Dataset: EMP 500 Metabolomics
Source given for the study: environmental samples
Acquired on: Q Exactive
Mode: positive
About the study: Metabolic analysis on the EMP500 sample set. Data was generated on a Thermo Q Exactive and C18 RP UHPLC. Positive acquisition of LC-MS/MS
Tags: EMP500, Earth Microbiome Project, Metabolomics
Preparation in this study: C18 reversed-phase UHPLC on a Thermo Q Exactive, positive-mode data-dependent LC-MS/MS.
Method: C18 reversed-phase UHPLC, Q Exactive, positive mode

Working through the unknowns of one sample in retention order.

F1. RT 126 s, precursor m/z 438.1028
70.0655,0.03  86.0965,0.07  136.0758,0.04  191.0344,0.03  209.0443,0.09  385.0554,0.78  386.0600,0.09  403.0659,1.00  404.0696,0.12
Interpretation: Tentative composition C19H20NO11+. Another ion of the same compound would help confirm this.
Annotated peaks: m/z 209.0443 C10H9O5+ | m/z 385.0554 C19H13O9+ (loss of 2 H2O + NH3) | m/z 403.0659 C19H15O10+ (loss of H2O + NH3)

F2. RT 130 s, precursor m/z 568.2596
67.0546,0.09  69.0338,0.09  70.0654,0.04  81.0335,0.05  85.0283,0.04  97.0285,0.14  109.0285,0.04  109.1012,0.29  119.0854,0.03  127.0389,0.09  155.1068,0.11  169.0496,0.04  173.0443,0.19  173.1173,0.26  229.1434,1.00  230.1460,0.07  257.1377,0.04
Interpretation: Fragments with one fitting formula: 155.1068 C9H15O2+, 109.1012 C8H13+, 69.0338 C4H5O+, 67.0546 C5H7+. Formula candidates: C24H42NO14+, score 0.37.

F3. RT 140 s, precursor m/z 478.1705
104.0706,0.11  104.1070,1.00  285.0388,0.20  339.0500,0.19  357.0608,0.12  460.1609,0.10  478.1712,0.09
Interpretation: Precursor loses H2O to 460.1609. Fragments with one fitting formula: 104.1070 C5H14NO+, 104.0706 C4H10NO2+.

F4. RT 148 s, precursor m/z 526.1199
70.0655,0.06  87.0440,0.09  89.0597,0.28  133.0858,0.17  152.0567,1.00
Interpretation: Fragments with one fitting formula: 89.0597 C4H9O2+, 87.0440 C4H7O2+, 70.0655 C4H8N+.

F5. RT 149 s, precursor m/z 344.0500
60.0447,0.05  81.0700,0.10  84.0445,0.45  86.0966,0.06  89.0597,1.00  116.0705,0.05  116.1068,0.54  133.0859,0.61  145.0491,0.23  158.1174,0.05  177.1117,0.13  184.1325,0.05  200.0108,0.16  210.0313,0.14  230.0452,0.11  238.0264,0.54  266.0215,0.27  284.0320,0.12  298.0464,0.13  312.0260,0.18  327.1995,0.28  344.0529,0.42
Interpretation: Precursor loses CH2O2 to 298.0464. Fragments with one fitting formula: 89.0597 C4H9O2+, 86.0966 C5H12N+, 84.0445 C4H6NO+, 81.0700 C6H9+. Formula candidates: C11H16NNaO8P+, score 0.35.

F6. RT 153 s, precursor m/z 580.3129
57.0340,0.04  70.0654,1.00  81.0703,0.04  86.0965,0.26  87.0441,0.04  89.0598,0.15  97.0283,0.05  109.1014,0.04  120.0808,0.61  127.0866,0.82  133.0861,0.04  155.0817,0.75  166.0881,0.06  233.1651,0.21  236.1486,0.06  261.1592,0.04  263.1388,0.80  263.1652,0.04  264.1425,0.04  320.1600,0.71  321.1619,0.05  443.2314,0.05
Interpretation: Ion C31H42N5O6+, likely [M+H]+ of C31H41N5O6; structure open.
Structure candidates for C31H41N5O6 [M+H]+, most likely first: 0.21 CC(C)CC(NC(=O)C(N)Cc1ccccc1)C(=O)NCC(=O)N1CCCC1C(=O)NC(Cc1ccccc1)C(=O)O | 0.08 CC(C)CC(NC(=O)C1CCCN1C(=O)CN)C(=O)NC(Cc1ccccc1)C(=O)NC(Cc1ccccc1)C(=O)O (in silico) | 0.71 none of these
Annotated peaks: m/z 70.0654 C4H8N+ | m/z 86.0965 C5H12N+ | m/z 97.0283 C5H5O2+ | m/z 109.1014 C8H13+ | m/z 120.0808 C8H10N+ | m/z 127.0866 C6H11N2O+ | m/z 155.0817 C7H11N2O2+ | m/z 233.1651 C14H21N2O+ | m/z 236.1486 C10H22NO5+ | m/z 263.1388 C14H19N2O3+ | m/z 263.1652 C16H23O3+ | m/z 320.1600 C16H22N3O4+

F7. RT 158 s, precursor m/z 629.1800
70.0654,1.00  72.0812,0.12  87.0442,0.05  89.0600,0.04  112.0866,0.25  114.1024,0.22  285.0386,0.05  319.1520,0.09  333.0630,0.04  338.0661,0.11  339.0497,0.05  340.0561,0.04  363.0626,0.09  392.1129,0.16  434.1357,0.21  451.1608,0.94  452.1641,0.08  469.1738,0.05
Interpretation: Fragments with one fitting formula: 112.0866 C5H10N3+, 87.0442 C4H7O2+, 72.0812 C4H10N+, 70.0654 C4H8N+.

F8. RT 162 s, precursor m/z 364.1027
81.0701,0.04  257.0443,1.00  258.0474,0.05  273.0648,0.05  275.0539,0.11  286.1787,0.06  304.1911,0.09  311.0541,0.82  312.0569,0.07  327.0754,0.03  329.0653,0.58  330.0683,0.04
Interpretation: Tentative composition C17H18NO8+.
Annotated peaks: m/z 257.0443 C14H9O5+ | m/z 275.0539 C14H11O6+ (loss of C3H7NO2) | m/z 311.0541 C17H11O6+ (loss of 2 H2O + NH3) | m/z 329.0653 C17H13O7+ (loss of H2O + NH3)

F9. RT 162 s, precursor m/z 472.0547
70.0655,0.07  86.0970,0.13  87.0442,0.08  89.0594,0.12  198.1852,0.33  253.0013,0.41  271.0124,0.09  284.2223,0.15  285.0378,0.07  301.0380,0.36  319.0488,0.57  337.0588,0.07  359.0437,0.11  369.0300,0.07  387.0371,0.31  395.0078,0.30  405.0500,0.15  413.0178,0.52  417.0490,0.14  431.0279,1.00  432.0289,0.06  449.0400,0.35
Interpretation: Fragments with one fitting formula: 89.0594 C4H9O2+, 87.0442 C4H7O2+, 86.0970 C5H12N+, 70.0655 C4H8N+. Formula candidates: C18H18NO12S+, score 0.11.

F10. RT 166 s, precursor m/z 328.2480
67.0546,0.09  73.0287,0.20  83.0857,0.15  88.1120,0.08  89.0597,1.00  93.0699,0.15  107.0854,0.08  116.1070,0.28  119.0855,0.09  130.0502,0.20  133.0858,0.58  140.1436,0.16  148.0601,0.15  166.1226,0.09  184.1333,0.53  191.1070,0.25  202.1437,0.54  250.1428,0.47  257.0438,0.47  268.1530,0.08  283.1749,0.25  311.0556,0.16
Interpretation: Tentative composition C18H34NO4+.
Annotated peaks: m/z 67.0546 C5H7+ | m/z 73.0287 C3H5O2+ | m/z 83.0857 C6H11+ | m/z 93.0699 C7H9+ | m/z 107.0854 C8H11+ | m/z 119.0855 C9H11+ | m/z 166.1226 C10H16NO+ | m/z 184.1333 C10H18NO2+ | m/z 202.1437 C10H20NO3+

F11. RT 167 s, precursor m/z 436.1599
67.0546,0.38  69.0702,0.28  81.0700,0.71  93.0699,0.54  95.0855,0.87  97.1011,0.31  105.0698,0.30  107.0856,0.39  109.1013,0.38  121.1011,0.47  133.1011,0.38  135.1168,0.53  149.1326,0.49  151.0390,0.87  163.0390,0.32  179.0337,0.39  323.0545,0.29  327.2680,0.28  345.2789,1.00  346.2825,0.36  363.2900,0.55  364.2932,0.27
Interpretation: Fragments with one fitting formula: 149.1326 C11H17+, 135.1168 C10H15+, 133.1011 C10H13+, 121.1011 C9H13+, 109.1013 C8H13+, 107.0856 C8H11+, 105.0698 C8H9+, 97.1011 C7H13+, 95.0855 C7H11+, 93.0699 C7H9+, 81.0700 C6H9+, 69.0702 C5H9+, 67.0546 C5H7+.

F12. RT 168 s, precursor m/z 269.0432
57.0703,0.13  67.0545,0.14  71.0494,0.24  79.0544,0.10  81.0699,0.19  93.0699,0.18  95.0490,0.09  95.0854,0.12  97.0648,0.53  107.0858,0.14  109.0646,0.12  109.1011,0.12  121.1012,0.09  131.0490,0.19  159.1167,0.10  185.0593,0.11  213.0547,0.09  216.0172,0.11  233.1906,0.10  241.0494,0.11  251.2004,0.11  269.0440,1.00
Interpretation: Precursor loses CO to 241.0494. Fragments with one fitting formula: 81.0699 C6H9+, 79.0544 C6H7+, 71.0494 C4H7O+, 67.0545 C5H7+, 57.0703 C4H9+.

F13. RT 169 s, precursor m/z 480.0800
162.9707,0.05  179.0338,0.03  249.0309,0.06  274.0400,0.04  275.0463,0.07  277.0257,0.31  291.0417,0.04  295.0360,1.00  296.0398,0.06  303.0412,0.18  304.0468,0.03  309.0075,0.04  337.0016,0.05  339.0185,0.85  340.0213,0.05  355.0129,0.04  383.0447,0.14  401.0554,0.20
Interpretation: Likely iron adduct ion: FeC16H26NO12+. This scan alone may not settle the call.

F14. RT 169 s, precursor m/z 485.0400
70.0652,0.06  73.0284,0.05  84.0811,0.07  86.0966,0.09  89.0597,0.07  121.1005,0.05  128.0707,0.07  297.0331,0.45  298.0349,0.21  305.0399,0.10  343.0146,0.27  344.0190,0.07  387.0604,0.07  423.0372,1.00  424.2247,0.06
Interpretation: Fragments with one fitting formula: 121.1005 C9H13+, 89.0597 C4H9O2+, 86.0966 C5H12N+, 84.0811 C5H10N+, 70.0652 C4H8N+.

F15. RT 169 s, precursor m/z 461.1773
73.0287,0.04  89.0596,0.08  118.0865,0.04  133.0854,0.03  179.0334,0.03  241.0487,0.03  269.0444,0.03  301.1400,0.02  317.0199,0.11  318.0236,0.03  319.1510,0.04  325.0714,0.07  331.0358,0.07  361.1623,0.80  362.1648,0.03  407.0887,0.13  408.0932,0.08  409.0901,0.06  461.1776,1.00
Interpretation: Tentative composition C22H30NaO9+.
Annotated peaks: m/z 73.0287 C3H5O2+ | m/z 89.0596 C4H9O2+ | m/z 179.0334 C9H7O4+ | m/z 319.1510 C16H24NaO5+ | m/z 461.1776 C22H30NaO9+ precursor

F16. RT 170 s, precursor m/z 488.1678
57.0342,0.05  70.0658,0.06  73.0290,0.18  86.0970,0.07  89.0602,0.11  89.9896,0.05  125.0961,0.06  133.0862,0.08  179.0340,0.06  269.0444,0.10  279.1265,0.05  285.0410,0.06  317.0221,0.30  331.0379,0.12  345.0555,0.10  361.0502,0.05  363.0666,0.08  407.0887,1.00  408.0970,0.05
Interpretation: Fragments with one fitting formula: 133.0862 C6H13O3+, 89.0602 C4H9O2+, 86.0970 C5H12N+, 73.0290 C3H5O2+, 70.0658 C4H8N+.

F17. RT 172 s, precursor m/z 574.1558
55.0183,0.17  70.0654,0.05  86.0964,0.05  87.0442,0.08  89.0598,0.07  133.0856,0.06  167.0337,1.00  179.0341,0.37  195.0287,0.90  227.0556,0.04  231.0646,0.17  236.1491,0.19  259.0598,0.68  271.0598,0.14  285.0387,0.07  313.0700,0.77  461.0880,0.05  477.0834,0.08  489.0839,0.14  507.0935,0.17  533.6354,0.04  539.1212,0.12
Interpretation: Precursor loses H2O + NH3 to 539.1212. Fragments with one fitting formula: 89.0598 C4H9O2+, 87.0442 C4H7O2+, 70.0654 C4H8N+, 55.0183 C3H3O+. Formula candidates: C27H28NO13+, score 0.29.

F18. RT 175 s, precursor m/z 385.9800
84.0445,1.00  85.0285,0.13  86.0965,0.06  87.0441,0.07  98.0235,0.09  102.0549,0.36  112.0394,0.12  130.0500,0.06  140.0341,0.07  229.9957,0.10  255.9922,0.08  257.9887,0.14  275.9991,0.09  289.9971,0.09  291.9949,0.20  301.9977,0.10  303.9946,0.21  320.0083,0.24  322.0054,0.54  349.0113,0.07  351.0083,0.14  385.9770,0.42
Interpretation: Formula candidates: C15H10FKN3O2S2+, score 0.81. Top candidate: [M+K]+ of C15H10FN3O2S2. Assuming C15H10FKN3O2S2+: assigned ions: 322.0054 C14H9KN3O2S+, 257.9887 C10H6FKN3S+, 112.0394 C5H6NO2+, 98.0235 C4H4NO2+, 85.0285 C4H5O2+, 84.0445 C4H6NO+.

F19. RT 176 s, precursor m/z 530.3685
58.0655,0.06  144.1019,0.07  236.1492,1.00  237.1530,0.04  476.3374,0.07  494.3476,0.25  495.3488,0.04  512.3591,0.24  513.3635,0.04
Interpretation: Tentatively the lipid LDGTS 18:2;O2 (C28H51NO8, [M+H]+).
Annotated peaks: m/z 58.0655 C3H8N+ | m/z 144.1019 C7H14NO2+ | m/z 236.1492 C10H22NO5+ | m/z 476.3374 C28H46NO5+ (loss of 3 H2O) | m/z 494.3476 C28H48NO6+ (loss of 2 H2O) | m/z 512.3591 C28H50NO7+ (loss of H2O)

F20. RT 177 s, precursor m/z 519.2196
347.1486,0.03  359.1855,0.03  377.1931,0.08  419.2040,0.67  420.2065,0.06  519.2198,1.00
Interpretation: Tentative composition C25H36NaO10+.
Annotated peaks: m/z 359.1855 C21H27O5+ | m/z 377.1931 C19H30NaO6+ | m/z 519.2198 C25H36NaO10+ precursor

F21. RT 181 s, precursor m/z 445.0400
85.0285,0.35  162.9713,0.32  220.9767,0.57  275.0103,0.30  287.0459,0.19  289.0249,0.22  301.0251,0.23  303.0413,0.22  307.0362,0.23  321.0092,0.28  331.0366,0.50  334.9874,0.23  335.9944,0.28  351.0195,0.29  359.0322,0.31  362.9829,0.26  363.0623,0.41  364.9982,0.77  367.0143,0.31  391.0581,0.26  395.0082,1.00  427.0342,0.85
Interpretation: Fragments with one fitting formula: 85.0285 C4H5O2+.

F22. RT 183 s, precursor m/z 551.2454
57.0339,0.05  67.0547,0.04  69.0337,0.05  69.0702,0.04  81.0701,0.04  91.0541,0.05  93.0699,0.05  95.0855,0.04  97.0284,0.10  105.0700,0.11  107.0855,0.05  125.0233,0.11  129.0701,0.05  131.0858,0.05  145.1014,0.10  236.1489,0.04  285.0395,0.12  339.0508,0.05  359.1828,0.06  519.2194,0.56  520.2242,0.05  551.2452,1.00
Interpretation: Tentative composition C26H40NaO11+.
Annotated peaks: m/z 57.0339 C3H5O+ | m/z 67.0547 C5H7+ | m/z 69.0337 C4H5O+ | m/z 69.0702 C5H9+ | m/z 81.0701 C6H9+ | m/z 91.0541 C7H7+ | m/z 93.0699 C7H9+ | m/z 95.0855 C7H11+ | m/z 97.0284 C5H5O2+ | m/z 105.0700 C8H9+ | m/z 107.0855 C8H11+ | m/z 125.0233 C6H5O3+ | m/z 129.0701 C10H9+ | m/z 131.0858 C10H11+ | m/z 145.1014 C11H13+ | m/z 285.0395 C15H9O6+ | m/z 359.1828 C19H28NaO5+ | m/z 519.2194 C25H36NaO10+ (loss of CH4O) | m/z 551.2452 C26H40NaO11+ precursor
